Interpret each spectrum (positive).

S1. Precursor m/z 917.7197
strong (>30%): 319.2242 81.0705 [C6H9+] 67.0549 [C5H7+] 95.0860 [C7H11+] 93.0704 [C7H9+] 109.1016 [C8H13+] 121.1015 [C9H13+] 79.0548 [C6H7+] 69.0706 [C5H9+]
medium (5-30%): 135.1171 [C10H15+]
Call: Ion formula C57H98NaO7+; adduct and structure open. Confidence 0.91. It comes off at 555 s.

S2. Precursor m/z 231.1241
strong (>30%): 231.1243 [C12H15N4O+ precursor]
medium (5-30%): 149.0712 [C8H9N2O+ (loss of C4H6N2)] 190.0977 [C10H12N3O+ (loss of C2H3N)] 153.0869 82.0658 [C5H8N+] 74.9418
weak (<5%): 70.0323
Call: Best ion formula, uncertain: C12H15N4O+. Confidence 0.66. It comes off at 560 s.

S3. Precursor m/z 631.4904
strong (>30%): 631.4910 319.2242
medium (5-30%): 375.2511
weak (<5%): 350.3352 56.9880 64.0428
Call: Ion formula C37H68NaO6+; adduct and structure open. It comes off at 484 s.

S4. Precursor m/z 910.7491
strong (>30%): 81.0705 [C6H9+] 95.0860 [C7H11+] 67.0549 [C5H7+] 93.0704 [C7H9+] 121.1014 [C9H13+] 79.0549 [C6H7+] 107.0859 [C8H11+] 109.1016 [C8H13+] 135.1170 [C10H15+] 261.2210
Call: Ion C57H100NO7+, likely [M+NH4]+ of C57H96O7; structure open. Confidence 0.90. It comes off at 470 s.

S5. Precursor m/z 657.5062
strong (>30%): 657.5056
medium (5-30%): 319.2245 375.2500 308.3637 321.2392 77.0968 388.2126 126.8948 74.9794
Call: Best ion formula, uncertain: C39H70NaO6+. It comes off at 490 s.

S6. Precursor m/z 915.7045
strong (>30%): 319.2247 [C18H32NaO3+] 81.0705 [C6H9+] 95.0860 [C7H11+] 67.0550 [C5H7+] 93.0705 [C7H9+] 79.0549 [C6H7+] 109.1017 [C8H13+] 107.0859 [C8H11+] 121.1014 [C9H13+]
medium (5-30%): 69.0706 [C5H9+]
Call: Ion C57H96NaO7+, likely [M+Na]+ of C57H96O7; structure open. Confidence 0.78. It comes off at 478 s.

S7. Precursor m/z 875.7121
strong (>30%): 81.0704 [C6H9+] 95.0859 [C7H11+] 67.0549 [C5H7+] 93.0703 [C7H9+] 109.1017 [C8H13+] 135.1168 [C10H15+] 121.1013 [C9H13+] 133.1011 [C10H13+] 107.0861 [C8H11+] 261.2219 [C18H29O+]
Call: Best ion formula, uncertain: C55H96NaO6+. It comes off at 474 s.

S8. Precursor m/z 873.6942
strong (>30%): 93.0704 [C7H9+] 95.0860 [C7H11+] 81.0705 [C6H9+] 67.0550 [C5H7+] 79.0549 [C6H7+] 595.4691 121.1013 [C9H13+] 107.0860 [C8H11+] 57.0707 [C4H9+] 873.6978 [C55H94NaO6+ precursor]
Call: Best ion formula, uncertain: C55H94NaO6+. It comes off at 533 s.

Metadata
Organism listed for the study: Homo sapiens
Acquired on: Q Exactive
Study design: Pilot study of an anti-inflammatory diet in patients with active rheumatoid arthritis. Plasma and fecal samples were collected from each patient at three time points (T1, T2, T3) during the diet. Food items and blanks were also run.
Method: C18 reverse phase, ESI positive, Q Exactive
Extract: methanol-water (1:1)
Dataset: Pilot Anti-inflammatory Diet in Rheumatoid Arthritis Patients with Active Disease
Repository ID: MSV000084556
